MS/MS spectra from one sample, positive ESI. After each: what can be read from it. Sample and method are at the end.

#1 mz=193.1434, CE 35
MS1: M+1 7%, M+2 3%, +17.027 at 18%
below 10%	54.0363; 57.0338 [C3H5O+ (C6H16O3 lost)]; 84.1064; 175.1151
above 10% of base peak	59.0495 [C3H7O+ (C6H14O3 lost)]
Assignment: Likely formula C9H20O4 ([M+H]+, ion C9H21O4+). Retention time: 12.2 min.
Ranked candidates for C9H20O4 [M+H]+: 2-[2-(2-hydroxypropoxy)propoxy]propan-1-ol, CC(O)COC(C)COC(C)CO 0.30 | CC(CO)OCCCOCCCO (in silico) 0.03 | other 0.67

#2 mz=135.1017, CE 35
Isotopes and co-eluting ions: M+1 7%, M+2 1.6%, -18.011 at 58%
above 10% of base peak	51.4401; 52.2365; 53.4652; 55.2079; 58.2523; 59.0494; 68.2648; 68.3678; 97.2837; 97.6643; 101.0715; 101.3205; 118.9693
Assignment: Likely formula C6H14O3 ([M+H]+, ion C6H15O3+). Some main peaks are unassigned, so the spectrum may be mixed. Retention time: 12.3 min.

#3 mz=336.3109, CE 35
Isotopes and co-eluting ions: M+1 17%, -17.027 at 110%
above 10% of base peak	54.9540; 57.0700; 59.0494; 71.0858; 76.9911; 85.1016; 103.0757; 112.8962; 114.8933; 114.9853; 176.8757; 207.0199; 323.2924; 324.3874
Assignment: Best ion formula, uncertain: C18H42NO4+. Some main peaks are unassigned, so the spectrum may be mixed. Retention time: 12.2 min.

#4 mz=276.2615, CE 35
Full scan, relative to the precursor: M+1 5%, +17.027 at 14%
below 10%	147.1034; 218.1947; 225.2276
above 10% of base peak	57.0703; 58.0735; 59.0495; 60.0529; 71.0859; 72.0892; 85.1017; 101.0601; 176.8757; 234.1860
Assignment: Likely formula C16H34O3 ([M+H]+, ion C16H35O3+). What was isolated is the M+1 isotope of that ion. Retention time: 12.1 min.

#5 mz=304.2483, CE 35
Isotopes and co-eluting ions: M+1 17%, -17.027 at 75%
below 10%	58.9599; 84.9914 [C3HO3+]; 129.1735; 299.8685
above 10% of base peak	69.0703 [C5H9+]; 111.1174 [C8H15+ (C8H19NO4 lost)]; 112.8961; 114.8937; 199.1701 [C12H23O2+ (C4H11NO2 lost)]
Assignment: [M+NH4]+ of C16H30O4, probably 2,2,4-Trimethyl-1,3-pentadienol diisobutyrate, CC(C)C(=O)OCC(C)(C)C(OC(=O)C(C)C)C(C)C. Likely class: Carboxylic acids and derivatives. Retention time: 12.2 min.
Ranked candidates for C16H30O4 [M+NH4]+: 2,2,4-Trimethyl-1,3-pentadienol diisobutyrate, CC(C)C(=O)OCC(C)(C)C(OC(=O)C(C)C)C(C)C 0.90 | other 0.10

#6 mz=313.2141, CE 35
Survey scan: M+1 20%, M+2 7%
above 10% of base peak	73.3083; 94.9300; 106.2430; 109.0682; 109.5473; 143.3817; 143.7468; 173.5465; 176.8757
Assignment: The ion is C16H34KO3+. Another ion of the same compound would help confirm this. Some main peaks are unassigned, so the spectrum may be mixed. Retention time: 12.0 min.

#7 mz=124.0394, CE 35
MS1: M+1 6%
above 10% of base peak	54.9594; 80.0498 [C5H6N+ (CO2 lost)]; 96.0448 [C5H6NO+ (CO lost)]; 124.0400 [precursor]
Assignment: Likely formula C6H5NO2 ([M+H]+, ion C6H6NO2+). Retention time: 12.1 min.
Ranked candidates for C6H5NO2 [M+H]+: nicotinic acid, O=C(O)c1cccnc1 0.48 | Isonicotinic acid, O=C(O)c1ccncc1 0.28 | Picolinic acid, O=C(O)c1ccccn1 0.03 | other 0.21

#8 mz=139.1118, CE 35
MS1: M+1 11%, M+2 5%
above 10% of base peak	69.0339 [C4H5O+ (C5H10 lost)]; 74.5912; 93.8043; 94.9299; 131.4310; 139.1123 [precursor]
Assignment: Likely formula C9H14O ([M+H]+, ion C9H15O+). Retention time: 12.2 min.
Ranked candidates for C9H14O [M+H]+: Isophorone, CC1=CC(=O)CC(C)(C)C1 0.36 | 2-pentylfuran, CCCCCc1ccco1 0.06 | Nona-2,5-dien-4-one, CC=CC(=O)C=CCCC 0.03 | other 0.55

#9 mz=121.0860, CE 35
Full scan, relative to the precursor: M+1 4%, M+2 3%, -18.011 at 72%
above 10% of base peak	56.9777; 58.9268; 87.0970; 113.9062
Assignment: Likely formula C5H12O3 ([M+H]+, ion C5H13O3+). Some main peaks are unassigned, so the spectrum may be mixed. Retention time: 12.1 min.

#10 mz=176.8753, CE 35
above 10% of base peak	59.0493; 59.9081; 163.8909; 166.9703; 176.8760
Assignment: Likely inorganic or metal-containing ion. Retention time: 12.2 min.

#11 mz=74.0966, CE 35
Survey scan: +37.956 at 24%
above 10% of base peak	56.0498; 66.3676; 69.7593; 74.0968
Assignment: Best ion formula, uncertain: C4H12N+. A better scan would help confirm this. Retention time: 12.1 min.

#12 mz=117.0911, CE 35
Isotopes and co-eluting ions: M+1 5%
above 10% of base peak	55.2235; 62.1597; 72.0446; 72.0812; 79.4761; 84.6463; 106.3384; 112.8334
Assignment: Likely formula C6H12O2 ([M+H]+, ion C6H13O2+). Some main peaks are unassigned, so the spectrum may be mixed. Retention time: 12.2 min.

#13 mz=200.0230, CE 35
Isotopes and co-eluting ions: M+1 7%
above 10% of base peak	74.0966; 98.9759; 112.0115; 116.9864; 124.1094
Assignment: Likely inorganic or metal-containing ion. A better scan would help confirm this. Retention time: 12.0 min.

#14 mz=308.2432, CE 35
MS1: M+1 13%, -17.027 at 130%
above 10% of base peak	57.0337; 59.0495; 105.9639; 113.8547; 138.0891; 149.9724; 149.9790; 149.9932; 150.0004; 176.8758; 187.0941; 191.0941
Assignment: Best ion formula, uncertain: C15H34NO5+. Another ion of the same compound would help confirm this. Some main peaks are unassigned, so the spectrum may be mixed. Retention time: 12.2 min.

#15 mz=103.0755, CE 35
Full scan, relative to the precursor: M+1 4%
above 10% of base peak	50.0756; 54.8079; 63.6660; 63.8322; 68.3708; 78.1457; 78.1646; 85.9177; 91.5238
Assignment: The ion is C5H11O2+. A better scan would help confirm this. Some main peaks are unassigned, so the spectrum may be mixed. Retention time: 12.2 min.

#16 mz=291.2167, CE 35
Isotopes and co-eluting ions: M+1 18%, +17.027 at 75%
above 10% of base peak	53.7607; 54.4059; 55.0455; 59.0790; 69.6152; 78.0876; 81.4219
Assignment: The ion is C15H31O5+. A better scan would help confirm this. Some main peaks are unassigned, so the spectrum may be mixed. Retention time: 12.2 min.

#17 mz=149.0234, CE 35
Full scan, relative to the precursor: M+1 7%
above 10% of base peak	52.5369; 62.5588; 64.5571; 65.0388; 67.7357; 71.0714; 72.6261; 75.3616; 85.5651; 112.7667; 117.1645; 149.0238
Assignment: The ion is C8H5O3+. A better scan would help confirm this. Some main peaks are unassigned, so the spectrum may be mixed. Retention time: 12.2 min.

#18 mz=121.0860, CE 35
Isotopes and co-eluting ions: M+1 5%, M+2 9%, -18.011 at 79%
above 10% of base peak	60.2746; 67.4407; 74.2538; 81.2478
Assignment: Best ion formula, uncertain: C5H13O3+. A better scan would help confirm this. Some main peaks are unassigned, so the spectrum may be mixed. Retention time: 12.2 min.

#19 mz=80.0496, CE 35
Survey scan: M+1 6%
below 10%	53.0388 [C4H5+ (HCN lost)]; 57.1144; 57.6972; 57.9475; 66.2720
above 10% of base peak	80.0500 [precursor]
Assignment: The ion is C5H6N+. Retention time: 12.1 min.

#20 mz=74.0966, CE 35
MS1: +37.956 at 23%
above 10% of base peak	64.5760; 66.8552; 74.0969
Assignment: Best ion formula, uncertain: C4H12N+. A better scan would help confirm this. Retention time: 12.2 min.

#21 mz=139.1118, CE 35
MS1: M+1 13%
above 10% of base peak	52.9113; 55.0757; 69.0340 [C4H5O+ (C5H10 lost)]; 75.0045; 87.0313; 94.9298; 97.0651 [C6H9O+ (C3H6 lost)]; 139.1121 [precursor]
Assignment: The ion is C9H15O+. A better scan would help confirm this. Retention time: 12.1 min.
Ranked candidates for C9H14O [M+H]+: Isophorone, CC1=CC(=O)CC(C)(C)C1 0.33 | other 0.67

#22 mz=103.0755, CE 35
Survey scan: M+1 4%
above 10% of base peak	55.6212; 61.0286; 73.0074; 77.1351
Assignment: The ion is C5H11O2+. A better scan would help confirm this. Some main peaks are unassigned, so the spectrum may be mixed. Retention time: 12.1 min.

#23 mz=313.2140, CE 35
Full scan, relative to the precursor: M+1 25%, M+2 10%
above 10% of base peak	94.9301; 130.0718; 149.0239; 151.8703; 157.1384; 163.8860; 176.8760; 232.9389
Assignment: The ion is C16H34KO3+. Another ion of the same compound would help confirm this. Some main peaks are unassigned, so the spectrum may be mixed. Retention time: 12.2 min.

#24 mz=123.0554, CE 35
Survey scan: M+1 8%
above 10% of base peak	52.9583; 80.0498 [C5H6N+ (HNCO lost)]; 123.0557 [precursor]
Assignment: Likely formula C6H6N2O ([M+H]+, ion C6H7N2O+). A better scan would help confirm this. Retention time: 12.3 min.
Ranked candidates for C6H6N2O [M+H]+: Nicotinamide, NC(=O)c1cccnc1 0.43 | Isonicotinamide, NC(=O)c1ccncc1 0.13 | 4H-pyrrolo[1,2-e][1,2,5]oxadiazine, C1=NOc2cccn2C1 0.06 | other 0.38

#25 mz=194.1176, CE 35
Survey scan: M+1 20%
above 10% of base peak	58.0654 [C3H8N+ (C8H8O2 lost)]; 59.0494 [C3H7O+ (C8H9NO lost)]; 89.1030; 107.0496 [C7H7O+ (C4H9NO lost)]; 121.8393; 135.0447 [C8H7O2+ (C3H9N lost)]; 141.8569; 142.9830; 149.9715; 149.9787; 149.9931; 150.0004; 150.0073; 194.1182 [precursor]
Assignment: Likely formula C11H15NO2 ([M+H]+, ion C11H16NO2+). Retention time: 12.1 min.

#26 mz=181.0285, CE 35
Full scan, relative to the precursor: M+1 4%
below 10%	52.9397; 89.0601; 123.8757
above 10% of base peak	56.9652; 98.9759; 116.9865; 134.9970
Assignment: Likely inorganic or metal-containing ion. Retention time: 12.2 min.

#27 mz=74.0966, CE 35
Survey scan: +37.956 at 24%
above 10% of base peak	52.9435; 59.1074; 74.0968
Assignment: Best ion formula, uncertain: C4H12N+. A better scan would help confirm this. Retention time: 12.1 min.

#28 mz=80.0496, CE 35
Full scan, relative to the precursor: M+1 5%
below 10%	50.7149; 51.8729; 53.0388 [C4H5+ (HCN lost)]; 56.9778
above 10% of base peak	80.0499 [precursor]
Assignment: The ion is C5H6N+. A better scan would help confirm this. Retention time: 12.2 min.

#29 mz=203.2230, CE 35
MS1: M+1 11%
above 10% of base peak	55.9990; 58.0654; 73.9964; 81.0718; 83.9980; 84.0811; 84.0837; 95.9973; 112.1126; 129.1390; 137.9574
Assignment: Likely formula C10H26N4 ([M+H]+, ion C10H27N4+). Some main peaks are unassigned, so the spectrum may be mixed. Retention time: 12.1 min.

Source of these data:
Organism: Vibrio cholerae
MS platform: Thermo Fusion Orbitrap
Study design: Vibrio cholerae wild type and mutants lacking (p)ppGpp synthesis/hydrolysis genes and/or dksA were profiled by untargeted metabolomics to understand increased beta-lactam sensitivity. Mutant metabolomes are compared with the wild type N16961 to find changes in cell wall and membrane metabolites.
Strain: N16961 background
Method: hilic pos
Material: bacterial cells
Sample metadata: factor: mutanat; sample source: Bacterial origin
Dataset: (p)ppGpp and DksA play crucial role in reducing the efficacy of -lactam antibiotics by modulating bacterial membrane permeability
